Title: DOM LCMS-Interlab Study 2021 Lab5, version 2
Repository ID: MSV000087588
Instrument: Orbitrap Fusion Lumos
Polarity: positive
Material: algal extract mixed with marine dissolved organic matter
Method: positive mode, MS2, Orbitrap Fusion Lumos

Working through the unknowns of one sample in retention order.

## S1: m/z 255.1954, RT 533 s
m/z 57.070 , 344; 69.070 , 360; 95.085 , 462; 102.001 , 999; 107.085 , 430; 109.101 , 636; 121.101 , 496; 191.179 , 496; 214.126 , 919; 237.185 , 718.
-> Ion C15H27O3+, likely [M+H]+ of C15H26O3; structure open.
Peak formulas, by exact mass: 57.070 C4H9+; 69.070 C5H9+; 95.085 C7H11+; 107.085 C8H11+; 109.101 C8H13+; 121.101 C9H13+; 191.179 C14H23+; 237.185 C15H25O2+

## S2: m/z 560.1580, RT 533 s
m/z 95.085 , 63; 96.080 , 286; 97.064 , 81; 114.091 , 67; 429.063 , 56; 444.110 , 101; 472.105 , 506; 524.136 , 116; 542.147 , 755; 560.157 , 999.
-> Precursor loses H2O to 542.147, 2 H2O to 524.136. Ranked ion formulas (unconfirmed): C21H31NNaO15+, score 0.62; C18H30N3O17+, score 0.15; C16H35NO18P+, score 0.10. Top candidate: [M+Na]+ of C21H31NO15. If C21H31NNaO15+: peaks explained: 542.147 C21H29NNaO14+, 472.105 C17H23NNaO13+, 444.110 C16H23NNaO12+, 429.063 C15H18NaO13+, 114.091 C6H12NO+, 97.064 C6H9O+, 96.080 C6H10N+, 95.085 C7H11+. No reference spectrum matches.

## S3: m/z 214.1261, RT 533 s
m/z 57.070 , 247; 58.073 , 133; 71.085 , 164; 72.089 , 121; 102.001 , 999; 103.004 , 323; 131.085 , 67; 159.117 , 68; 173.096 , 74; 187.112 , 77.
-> Tentatively Octhilinone, CCCCCCCCn1sccc1=O or a related isomer (C11H19NOS, [M+H]+).
Peak formulas, by exact mass: 57.070 C4H9+; 71.085 C5H11+; 102.001 C3H4NOS+; 131.085 C10H11+
Structure candidates for C11H19NOS [M+H]+, most likely first: Octhilinone, CCCCCCCCn1sccc1=O 24%; 2-octoxy-1,3-thiazole, CCCCCCCCOc1nccs1 3%; other 73%
